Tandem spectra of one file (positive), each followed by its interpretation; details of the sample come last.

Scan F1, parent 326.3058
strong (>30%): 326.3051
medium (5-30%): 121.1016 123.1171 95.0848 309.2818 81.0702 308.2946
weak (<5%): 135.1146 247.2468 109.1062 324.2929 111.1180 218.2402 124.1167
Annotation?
The ion is C20H40NO2+. tR 5.5 min.

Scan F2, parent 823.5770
strong (>30%): 823.5771 [precursor]
medium (5-30%): 283.2629 [C18H35O2+] 821.4694
weak (<5%): 89.0610 133.0857 [C6H13O3+] 820.5155 821.5447 701.4374 641.4067 [C31H61O13+] 820.6161 702.4143 819.6368 761.4407 819.5997
Which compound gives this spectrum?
Tentative composition C43H83O14+. tR 5.5 min.
Ranked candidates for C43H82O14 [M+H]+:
C#CCOCCOCCOCCOCCOCCOCCOCCOCCOCCOCCOCCOCCOC(=O)CCCCCCCCCCCCCCC: 14%
none of these: 86%

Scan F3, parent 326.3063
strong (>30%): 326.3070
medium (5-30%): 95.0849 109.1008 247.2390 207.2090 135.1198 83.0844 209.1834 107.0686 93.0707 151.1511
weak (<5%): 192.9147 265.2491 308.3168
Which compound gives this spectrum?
The ion is C20H40NO2+. tR 5.5 min.

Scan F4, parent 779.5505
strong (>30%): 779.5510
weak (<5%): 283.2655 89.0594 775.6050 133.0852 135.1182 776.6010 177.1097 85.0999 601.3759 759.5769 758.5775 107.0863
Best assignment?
By mass alone: 107.0863 C8H11+, 89.0594 C4H9O2+. Commonly read as 89.0594 (polyethylene glycol unit), though other structures fit. Formula: undetermined. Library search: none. tR 5.5 min.

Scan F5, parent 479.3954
strong (>30%): 89.0596 133.0857 177.1124 283.1785
medium (5-30%): 283.2549 197.2262 [C14H29+] 97.0998 141.1667 90.0625 85.1020 [C6H13+] 125.1315 [C9H17+] 302.1858 113.1282 195.1196
What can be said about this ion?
C26H55O7+; most likely C26H54O7 as [M+H]+. No structure assigned. Likely class: Organooxygen compounds. This scan alone may not settle the call. tR 5.5 min.
Ranked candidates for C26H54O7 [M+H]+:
3,6,9,12,15,18-Hexaoxadotriacontan-1-ol, CCCCCCCCCCCCCCOCCOCCOCCOCCOCCOCCO: 26%
CCCCCCCCCCCCC(C)OCCOCCOCCOCCOCCOCCO (in silico): 4%
none of these: 70%

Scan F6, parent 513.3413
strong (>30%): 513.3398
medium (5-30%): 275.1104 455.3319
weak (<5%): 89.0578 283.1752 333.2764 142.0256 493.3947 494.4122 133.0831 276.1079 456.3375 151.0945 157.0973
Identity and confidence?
Mass differences fit C6H12O6 to 333.2764. Formula: undetermined. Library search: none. tR 5.9 min.

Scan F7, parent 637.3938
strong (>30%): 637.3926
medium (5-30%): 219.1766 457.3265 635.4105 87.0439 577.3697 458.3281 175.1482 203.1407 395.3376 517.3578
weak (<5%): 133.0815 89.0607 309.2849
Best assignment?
Mass differences fit C2H4O2 to 577.3697. By mass alone: 87.0439 C4H7O2+. Formula: undetermined. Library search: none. tR 5.9 min.

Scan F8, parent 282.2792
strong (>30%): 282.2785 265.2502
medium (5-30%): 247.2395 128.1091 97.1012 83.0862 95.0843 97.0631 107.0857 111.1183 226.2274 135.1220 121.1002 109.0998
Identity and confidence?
The ion is C18H36NO+. tR 5.9 min.

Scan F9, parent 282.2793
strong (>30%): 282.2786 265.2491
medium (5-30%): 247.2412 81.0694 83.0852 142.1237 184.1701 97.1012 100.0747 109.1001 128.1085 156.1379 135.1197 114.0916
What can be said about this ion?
The ion is C18H36NO+. tR 6.0 min.

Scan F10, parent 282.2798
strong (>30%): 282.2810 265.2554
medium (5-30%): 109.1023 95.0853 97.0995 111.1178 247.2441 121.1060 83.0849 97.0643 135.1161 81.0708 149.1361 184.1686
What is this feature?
By mass alone: 95.0853 C7H11+, 83.0849 C6H11+. Formula: undetermined. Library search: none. tR 6.0 min.

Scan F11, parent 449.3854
strong (>30%): 89.0604 283.2635 133.0858 239.1490 [C10H23O6+]
medium (5-30%): 151.0972 [C6H15O4+] 211.2418 [C15H31+] 449.3824 [precursor] 134.0887 284.2672 85.1010 [C6H13+] 177.1108 113.1331 [C8H17+] 98.9831 97.1020 [C7H13+]
Best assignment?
[M+H]+ of C25H52O6; a weak lead is CCCCCCCCCCCCCCCOCCOCCOCCOCCOCCO or something close to it. Likely class: Organooxygen compounds. tR 6.0 min.
Ranked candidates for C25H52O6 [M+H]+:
CCCCCCCCCCCCCCCOCCOCCOCCOCCOCCO: 40%
none of these: 60%

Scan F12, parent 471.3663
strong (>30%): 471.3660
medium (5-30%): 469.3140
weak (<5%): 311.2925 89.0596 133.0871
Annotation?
The ion is C25H52NaO6+. This ion alone may not settle the call. tR 6.0 min.

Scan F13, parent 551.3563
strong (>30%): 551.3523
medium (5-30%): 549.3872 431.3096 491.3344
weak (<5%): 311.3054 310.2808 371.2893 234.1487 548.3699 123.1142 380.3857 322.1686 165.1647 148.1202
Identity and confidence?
Mass differences fit C2H4O2 to 491.3344. Formula: undetermined. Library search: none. tR 6.0 min.

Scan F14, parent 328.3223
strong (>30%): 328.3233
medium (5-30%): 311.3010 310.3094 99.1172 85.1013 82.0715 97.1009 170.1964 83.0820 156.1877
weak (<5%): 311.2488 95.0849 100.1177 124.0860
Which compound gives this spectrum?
By mass alone: 124.0860 C6H10N3+, 99.1172 C7H15+, 97.1009 C7H13+, 95.0849 C7H11+, 85.1013 C6H13+. Formula: undetermined. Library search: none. tR 6.1 min.

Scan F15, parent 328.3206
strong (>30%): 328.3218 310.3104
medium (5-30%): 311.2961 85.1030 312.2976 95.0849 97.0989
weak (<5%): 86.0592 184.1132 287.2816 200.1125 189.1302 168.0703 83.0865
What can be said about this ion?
Likely NAE 18:0, CCCCCCCCCCCCCCCCCC(=O)NCCO or a close isomer (C20H41NO2, [M+H]+). tR 6.1 min.

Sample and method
Sample origin: Homo sapiens
Acquired on: maXis
Preparation in this study: Swab heads extracted with 90% ethanol, sonicated, dried and resuspended; RP-HPLC (Kinetex C18) with Bruker Impact HD qTOF, positive ESI, data-dependent MS/MS, 13 min gradient.
Material: feces (swab extract)
Method: RP C18 LC-MS/MS positive, maXis qTOF
Extract: 90% ethanol
Project: AMG 500 antibiotics 09222016
